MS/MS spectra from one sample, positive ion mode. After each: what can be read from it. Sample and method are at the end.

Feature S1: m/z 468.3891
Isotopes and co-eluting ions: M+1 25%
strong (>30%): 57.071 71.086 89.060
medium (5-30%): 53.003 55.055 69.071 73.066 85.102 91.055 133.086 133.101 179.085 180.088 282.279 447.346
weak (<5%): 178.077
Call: [M+NH4]+ of C24H50O7; a weak lead is Hexaethylene glycol monododecyl ether, CCCCCCCCCCCCOCCOCCOCCOCCOCCOCCO or something close to it. Likely class: Organooxygen compounds. Observed at 12.2 min. CE 55.
Annotated peaks: 53.003 C3HO+; 55.055 C4H7+; 57.071 C4H9+; 69.071 C5H9+; 71.086 C5H11+; 73.066 C4H9O+; 85.102 C6H13+; 91.055 C7H7+; 133.101 C10H13+
Structure candidates for C24H50O7 [M+NH4]+, most likely first: Hexaethylene glycol monododecyl ether, CCCCCCCCCCCCOCCOCCOCCOCCOCCOCCO, p=55%; something else, p=45%

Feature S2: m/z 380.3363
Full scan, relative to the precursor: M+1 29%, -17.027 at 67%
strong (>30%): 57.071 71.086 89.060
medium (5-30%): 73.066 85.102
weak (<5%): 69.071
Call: Likely 3,6,9,12-Tetraoxatetracosan-1-ol, CCCCCCCCCCCCOCCOCCOCCOCCO or a close isomer (C20H42O5, [M+NH4]+). Likely class: Organooxygen compounds. Observed at 12.3 min. CE 55.
Annotated peaks: 57.071 C4H9+; 69.071 C5H9+; 71.086 C5H11+; 73.066 C4H9O+; 85.102 C6H13+
Structure candidates for C20H42O5 [M+NH4]+, most likely first: 3,6,9,12-Tetraoxatetracosan-1-ol, CCCCCCCCCCCCOCCOCCOCCOCCO, p=78%; 2-[2-[2-[2-(5-methylundecoxy)ethoxy]ethoxy]ethoxy]ethanol, CCCCCCC(C)CCCCOCCOCCOCCOCCO, p=5%; something else, p=17%

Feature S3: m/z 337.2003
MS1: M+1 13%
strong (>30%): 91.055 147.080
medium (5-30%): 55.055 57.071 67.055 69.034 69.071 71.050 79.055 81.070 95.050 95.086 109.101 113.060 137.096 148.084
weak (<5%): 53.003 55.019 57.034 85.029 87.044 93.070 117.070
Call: Ion formula probably C19H29O5+. Observed at 12.5 min. CE 55.
Annotated peaks: 53.003 C3HO+; 55.019 C3H3O+; 55.055 C4H7+; 57.034 C3H5O+; 57.071 C4H9+; 67.055 C5H7+; 69.034 C4H5O+; 69.071 C5H9+; 71.050 C4H7O+; 79.055 C6H7+; 81.070 C6H9+; 85.029 C4H5O2+; 87.044 C4H7O2+; 91.055 C7H7+; 93.070 C7H9+; 95.050 C6H7O+; 95.086 C7H11+; 109.101 C8H13+; 113.060 C6H9O2+; 117.070 C9H9+; 137.096 C9H13O+; 147.080 C10H11O+ (loss of C9H18O4)

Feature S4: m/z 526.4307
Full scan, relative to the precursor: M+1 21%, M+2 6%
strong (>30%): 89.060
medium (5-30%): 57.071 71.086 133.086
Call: [M+NH4]+ of C27H56O8; a weak lead is CCCCCCCCCCCCCOCCOCCOCCOCCOCCOCCOCCO or something close to it. Likely class: Organooxygen compounds. Observed at 12.7 min. CE 55.
Annotated peaks: 57.071 C4H9+; 71.086 C5H11+
Structure candidates for C27H56O8 [M+NH4]+, most likely first: CCCCCCCCCCCCCOCCOCCOCCOCCOCCOCCOCCO, p=68%; CC(C)CCCCCCCCCCOCCOCCOCCOCCOCCOCCOCCO, p=4%; something else, p=28%

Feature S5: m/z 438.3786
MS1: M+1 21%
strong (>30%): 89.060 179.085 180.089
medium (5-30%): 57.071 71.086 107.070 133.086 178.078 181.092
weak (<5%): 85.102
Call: C23H52NO6+; most likely C23H48O6 as [M+NH4]+. No structure assigned. Likely class: Organooxygen compounds. A better scan would help confirm this. Observed at 12.7 min. CE 55.
Annotated peaks: 57.071 C4H9+; 71.086 C5H11+; 85.102 C6H13+; 107.070 C4H11O3+
Structure candidates for C23H48O6 [M+NH4]+, most likely first: 2-[2-[2-[2-(2-tridecoxyethoxy)ethoxy]ethoxy]ethoxy]ethanol, CCCCCCCCCCCCCOCCOCCOCCOCCOCCO, p=25%; something else, p=75%

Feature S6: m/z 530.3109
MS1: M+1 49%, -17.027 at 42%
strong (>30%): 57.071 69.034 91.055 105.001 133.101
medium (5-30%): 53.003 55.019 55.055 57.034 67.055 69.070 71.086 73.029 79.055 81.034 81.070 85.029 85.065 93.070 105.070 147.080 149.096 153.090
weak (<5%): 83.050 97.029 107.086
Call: By mass alone: 149.096 C10H13O+, 133.101 C10H13+, 105.070 C8H9+, 93.070 C7H9+, 91.055 C7H7+, 85.065 C5H9O+, 85.029 C4H5O2+, 81.070 C6H9+, 81.034 C5H5O+, 79.055 C6H7+, 71.086 C5H11+, 69.070 C5H9+. Possible markers: 91.055 (benzyl or tropylium). Formula: undetermined. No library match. Observed at 12.8 min. CE 55.

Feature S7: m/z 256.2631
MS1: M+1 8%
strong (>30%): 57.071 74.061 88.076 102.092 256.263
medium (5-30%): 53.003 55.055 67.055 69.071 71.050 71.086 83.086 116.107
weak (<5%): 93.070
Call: Likely Palmitamide, CCCCCCCCCCCCCCCC(N)=O or a close isomer (C16H33NO, [M+H]+). Likely class: Fatty Acyls. Observed at 13.0 min. CE 55.
Annotated peaks: 55.055 C4H7+; 57.071 C4H9+ (loss of C12H25NO); 67.055 C5H7+ (loss of C11H27NO); 69.071 C5H9+ (loss of C11H25NO); 71.050 C4H7O+ (loss of C12H27N); 71.086 C5H11+ (loss of C11H23NO); 74.061 C3H8NO+ (loss of C13H26); 83.086 C6H11+ (loss of C10H23NO); 88.076 C4H10NO+ (loss of C12H24); 93.070 C7H9+ (loss of C9H25NO); 102.092 C5H12NO+ (loss of C11H22); 116.107 C6H14NO+ (loss of C10H20); 256.263 C16H34NO+ (precursor)
Structure candidates for C16H33NO [M+H]+, most likely first: Palmitamide, CCCCCCCCCCCCCCCC(N)=O, p=86%; something else, p=14%

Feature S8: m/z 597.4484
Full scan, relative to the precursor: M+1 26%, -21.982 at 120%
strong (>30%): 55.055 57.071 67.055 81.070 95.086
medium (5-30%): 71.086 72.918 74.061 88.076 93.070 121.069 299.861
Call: Ion formula probably C36H62NaO5+. This ion alone may not settle the call. Observed at 13.0 min. CE 55.
Annotated peaks: 55.055 C4H7+; 57.071 C4H9+; 67.055 C5H7+; 71.086 C5H11+; 81.070 C6H9+; 93.070 C7H9+; 95.086 C7H11+

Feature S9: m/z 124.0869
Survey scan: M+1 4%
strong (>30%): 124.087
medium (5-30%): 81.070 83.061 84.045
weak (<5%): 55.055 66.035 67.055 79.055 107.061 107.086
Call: The ion is C6H10N3+. A better scan would help confirm this. Observed at 13.3 min. CE 55.

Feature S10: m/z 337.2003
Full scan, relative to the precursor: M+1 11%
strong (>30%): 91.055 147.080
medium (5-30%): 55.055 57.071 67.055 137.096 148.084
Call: Ion formula probably C19H29O5+. Observed at 13.3 min. CE 55.
Annotated peaks: 55.055 C4H7+; 57.071 C4H9+; 67.055 C5H7+; 91.055 C7H7+; 137.096 C9H13O+; 147.080 C10H11O+ (loss of C9H18O4)

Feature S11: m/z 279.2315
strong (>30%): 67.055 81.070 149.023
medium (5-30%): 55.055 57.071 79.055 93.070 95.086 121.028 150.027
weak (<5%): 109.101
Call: The ion is C18H31O2+. The spectrum may be mixed. Observed at 13.5 min. CE 55.

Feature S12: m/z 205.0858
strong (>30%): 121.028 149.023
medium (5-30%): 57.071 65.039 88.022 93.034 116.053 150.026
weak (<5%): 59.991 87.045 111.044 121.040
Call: Likely Monobutyl phthalate, CCCCOC(=O)c1ccccc1C(=O)O or a close isomer (C12H14O4, [M+H-H2O]+). Likely class: Benzene and substituted derivatives. Observed at 13.7 min. CE 55.
Annotated peaks: 57.071 C4H9+ (loss of C8H4O3); 65.039 C5H5+ (loss of C7H8O3); 87.045 C4H7O2+ (loss of C8H6O); 93.034 C6H5O+ (loss of C6H8O2); 111.044 C6H7O2+ (loss of C6H6O); 121.028 C7H5O2+ (loss of C5H8O); 149.023 C8H5O3+ (loss of C4H8)
Structure candidates for C12H14O4 [M+H-H2O]+, most likely first: Monobutyl phthalate, CCCCOC(=O)c1ccccc1C(=O)O, p=45%; something else, p=55%

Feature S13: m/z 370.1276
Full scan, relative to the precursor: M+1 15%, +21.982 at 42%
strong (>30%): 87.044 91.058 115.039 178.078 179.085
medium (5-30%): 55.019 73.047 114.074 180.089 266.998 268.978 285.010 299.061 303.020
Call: By mass alone: 115.039 C5H7O3+, 87.044 C4H7O2+. Tentative formulas, best first: C12H24N3O8S+ 0.11. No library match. Observed at 13.7 min. CE 55.

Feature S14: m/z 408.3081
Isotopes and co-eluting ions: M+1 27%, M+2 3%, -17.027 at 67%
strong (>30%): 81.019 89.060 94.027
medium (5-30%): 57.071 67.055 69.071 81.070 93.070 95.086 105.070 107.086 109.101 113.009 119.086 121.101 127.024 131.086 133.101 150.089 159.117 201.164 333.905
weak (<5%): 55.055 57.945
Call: By mass alone: 133.101 C10H13+, 131.086 C10H11+, 121.101 C9H13+, 119.086 C9H11+, 109.101 C8H13+, 107.086 C8H11+, 105.070 C8H9+, 95.086 C7H11+, 93.070 C7H9+, 89.060 C4H9O2+, 81.070 C6H9+. Possible markers: 89.060 (polyethylene glycol unit). Formula: undetermined. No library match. Observed at 14.0 min. CE 55.

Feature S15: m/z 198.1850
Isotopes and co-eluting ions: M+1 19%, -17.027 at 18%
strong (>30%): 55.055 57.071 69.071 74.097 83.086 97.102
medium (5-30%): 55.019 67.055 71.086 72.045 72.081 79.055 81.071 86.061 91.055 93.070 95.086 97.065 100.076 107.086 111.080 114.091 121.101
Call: [M+H]+ of C12H23NO, probably Azacyclotridecan-2-one, O=C1CCCCCCCCCCCN1. Observed at 14.0 min. CE 55.
Annotated peaks: 55.019 C3H3O+ (loss of C9H21N); 55.055 C4H7+ (loss of C8H17NO); 57.071 C4H9+ (loss of C8H15NO); 67.055 C5H7+ (loss of C7H17NO); 69.071 C5H9+ (loss of C7H15NO); 71.086 C5H11+ (loss of C7H13NO); 72.045 C3H6NO+ (loss of C9H18); 72.081 C4H10N+ (loss of C8H14O); 74.097 C4H12N+ (loss of C8H12O); 79.055 C6H7+ (loss of C6H17NO); 81.071 C6H9+ (loss of C6H15NO); 83.086 C6H11+ (loss of C6H13NO); 86.061 C4H8NO+ (loss of C8H16); 91.055 C7H7+ (loss of C5H17NO); 93.070 C7H9+ (loss of C5H15NO); 95.086 C7H11+ (loss of C5H13NO); 97.065 C6H9O+ (loss of C6H15N); 97.102 C7H13+ (loss of C5H11NO); 100.076 C5H10NO+ (loss of C7H14); 107.086 C8H11+ (loss of C4H13NO); 111.080 C7H11O+ (loss of C5H13N); 114.091 C6H12NO+ (loss of C6H12); 121.101 C9H13+ (loss of C3H11NO)
Structure candidates for C12H23NO [M+H]+, most likely first: Azacyclotridecan-2-one, O=C1CCCCCCCCCCCN1, p=76%; something else, p=24%

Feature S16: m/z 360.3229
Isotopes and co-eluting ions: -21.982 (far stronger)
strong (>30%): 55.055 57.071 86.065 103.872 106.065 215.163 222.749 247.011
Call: The ion is C22H43NNaO+. This ion alone may not settle the call. Observed at 14.2 min. CE 55.

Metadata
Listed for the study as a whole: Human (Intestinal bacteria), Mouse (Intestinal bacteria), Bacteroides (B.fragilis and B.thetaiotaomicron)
Instrument: Thermo Q-Exactive HF
Preparation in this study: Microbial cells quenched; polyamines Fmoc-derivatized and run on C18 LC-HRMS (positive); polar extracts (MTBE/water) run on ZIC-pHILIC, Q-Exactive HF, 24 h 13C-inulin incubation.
Method: Fmoc-derivatization-LC-HRMS
Treatment: 13C-labelled inulin tracer
Time: 24 h
Material: microbial cells
Sample: sample source: Human feces
Study: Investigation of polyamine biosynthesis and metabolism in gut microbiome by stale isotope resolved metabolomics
